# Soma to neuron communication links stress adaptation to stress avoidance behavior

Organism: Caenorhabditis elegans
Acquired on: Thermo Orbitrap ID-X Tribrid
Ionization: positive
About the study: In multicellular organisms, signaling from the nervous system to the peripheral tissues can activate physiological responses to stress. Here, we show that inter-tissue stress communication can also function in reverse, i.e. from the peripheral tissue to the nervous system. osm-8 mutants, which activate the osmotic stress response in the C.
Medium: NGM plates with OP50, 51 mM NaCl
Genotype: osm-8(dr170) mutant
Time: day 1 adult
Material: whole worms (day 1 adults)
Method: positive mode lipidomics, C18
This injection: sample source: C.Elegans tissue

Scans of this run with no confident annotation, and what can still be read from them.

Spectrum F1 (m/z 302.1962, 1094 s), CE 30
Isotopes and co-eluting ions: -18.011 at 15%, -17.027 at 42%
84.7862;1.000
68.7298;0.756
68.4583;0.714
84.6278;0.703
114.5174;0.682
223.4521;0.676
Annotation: Tentative composition C15H28NO5+. This scan alone may not settle the call. Much of the strong signal is not assigned to this ion.

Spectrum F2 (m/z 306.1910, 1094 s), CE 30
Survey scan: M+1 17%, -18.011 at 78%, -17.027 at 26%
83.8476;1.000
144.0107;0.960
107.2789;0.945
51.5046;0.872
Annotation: Tentative composition C14H28NO6+. This ion alone may not settle the call. Much of the strong signal is not assigned to this ion.

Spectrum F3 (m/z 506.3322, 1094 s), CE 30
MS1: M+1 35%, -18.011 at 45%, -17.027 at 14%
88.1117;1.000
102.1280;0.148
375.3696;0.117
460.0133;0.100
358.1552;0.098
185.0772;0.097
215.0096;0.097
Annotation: Low-mass fragments fit 102.1280 C6H16N+, 88.1117 C5H14N+. No confident formula. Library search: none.

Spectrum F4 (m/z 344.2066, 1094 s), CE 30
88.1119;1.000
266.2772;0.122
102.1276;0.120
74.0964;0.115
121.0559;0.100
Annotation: Tentative composition C17H30NO6+. This ion alone may not settle the call. The spectrum may be mixed.
Peak formulas, by exact mass: 74.0964 C4H12N+; 88.1119 C5H14N+; 102.1276 C6H16N+

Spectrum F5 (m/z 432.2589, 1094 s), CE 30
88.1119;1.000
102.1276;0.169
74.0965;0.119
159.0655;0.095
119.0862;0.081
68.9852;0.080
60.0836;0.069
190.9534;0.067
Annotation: Low-mass fragments fit 102.1276 C6H16N+, 88.1119 C5H14N+, 74.0965 C4H12N+. No confident formula. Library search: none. The spectrum may be mixed.

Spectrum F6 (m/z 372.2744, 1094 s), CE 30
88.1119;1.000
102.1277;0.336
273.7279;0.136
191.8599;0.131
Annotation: Tentative composition C20H38NO5+. The spectrum may be mixed.
Peak formulas, by exact mass: 88.1119 C5H14N+; 102.1277 C6H16N+
Ranked candidates for C20H34O5 [M+NH4]+: PGD1, CCCCCC(O)C=CC1C(=O)CC(O)C1CCCCCCC(=O)O, p=26%; alprostadil, CCCCCC(O)C=CC1C(O)CC(=O)C1CCCCCCC(=O)O, p=3%; something else, p=71%

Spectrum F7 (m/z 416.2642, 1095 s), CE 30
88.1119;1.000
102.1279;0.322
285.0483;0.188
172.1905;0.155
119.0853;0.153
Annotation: Low-mass fragments fit 119.0853 C9H11+, 102.1279 C6H16N+, 88.1119 C5H14N+. No confident formula. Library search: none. The spectrum may be mixed.

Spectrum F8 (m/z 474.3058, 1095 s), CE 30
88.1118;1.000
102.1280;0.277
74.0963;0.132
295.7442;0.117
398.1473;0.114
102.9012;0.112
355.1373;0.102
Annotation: Low-mass fragments fit 102.1280 C6H16N+, 88.1118 C5H14N+, 74.0963 C4H12N+. No confident formula. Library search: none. The spectrum may be mixed.

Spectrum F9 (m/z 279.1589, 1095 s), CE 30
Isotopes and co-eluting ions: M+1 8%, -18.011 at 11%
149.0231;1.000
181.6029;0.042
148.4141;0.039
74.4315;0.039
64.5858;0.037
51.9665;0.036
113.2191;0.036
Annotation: The ion is C16H23O4+. This scan alone may not settle the call.
Peak formulas, by exact mass: 149.0231 C8H5O3+
Ranked candidates for C16H22O4 [M+H]+: Dibutyl phthalate, CCCCOC(=O)c1ccccc1C(=O)OCCCC, p=29%; Diisobutyl phthalate, CC(C)COC(=O)c1ccccc1C(=O)OCC(C)C, p=8%; Octyl hydrogen phthalate, CCCCCCCCOC(=O)c1ccccc1C(=O)O, p=7%; MEHP, CCCCC(CC)COC(=O)c1ccccc1C(=O)O, p=3%; something else, p=53%

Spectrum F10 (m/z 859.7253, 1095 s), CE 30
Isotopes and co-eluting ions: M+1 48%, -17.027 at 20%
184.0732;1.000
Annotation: A weak lead: SM 44:1;O3, C49H99N2O7P, [M+H]+.
Peak formulas, by exact mass: 184.0732 C5H15NO4P+

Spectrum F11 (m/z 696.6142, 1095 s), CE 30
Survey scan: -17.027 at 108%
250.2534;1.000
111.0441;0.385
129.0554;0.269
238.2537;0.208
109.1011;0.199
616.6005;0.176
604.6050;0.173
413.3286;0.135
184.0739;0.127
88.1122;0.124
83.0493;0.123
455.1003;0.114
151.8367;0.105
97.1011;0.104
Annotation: Low-mass fragments fit 111.0441 C6H7O2+, 109.1011 C8H13+, 97.1011 C7H13+, 88.1122 C5H14N+, 83.0493 C5H7O+. No confident formula. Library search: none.

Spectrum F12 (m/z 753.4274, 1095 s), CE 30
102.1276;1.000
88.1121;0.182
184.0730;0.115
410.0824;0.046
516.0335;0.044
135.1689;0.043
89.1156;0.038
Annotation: Low-mass fragments fit 102.1276 C6H16N+, 88.1121 C5H14N+. No confident formula. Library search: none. The spectrum may be mixed.

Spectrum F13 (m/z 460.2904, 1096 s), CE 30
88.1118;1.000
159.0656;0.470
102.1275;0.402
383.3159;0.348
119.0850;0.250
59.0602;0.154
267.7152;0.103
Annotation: Low-mass fragments fit 119.0850 C9H11+, 102.1275 C6H16N+, 88.1118 C5H14N+, 59.0602 C2H7N2+. No confident formula. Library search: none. The spectrum may be mixed.

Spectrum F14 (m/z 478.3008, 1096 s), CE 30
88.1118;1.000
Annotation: Low-mass fragments fit 88.1118 C5H14N+. Candidate ion formulas, none certain: C23H44NO9+, score 0.75. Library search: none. The spectrum may be mixed.

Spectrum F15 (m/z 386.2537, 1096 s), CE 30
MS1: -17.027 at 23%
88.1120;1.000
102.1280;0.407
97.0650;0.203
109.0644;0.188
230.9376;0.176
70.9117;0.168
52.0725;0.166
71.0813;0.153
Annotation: Tentative composition C20H36NO6+. This scan alone may not settle the call.
Peak formulas, by exact mass: 88.1120 C5H14N+; 97.0650 C6H9O+; 102.1280 C6H16N+; 109.0644 C7H9O+

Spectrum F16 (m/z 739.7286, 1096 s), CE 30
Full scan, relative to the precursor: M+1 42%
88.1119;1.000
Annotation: Low-mass fragments fit 88.1119 C5H14N+. Candidate ion formulas, none certain: C46H95N2O4+, score 0.30. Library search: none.
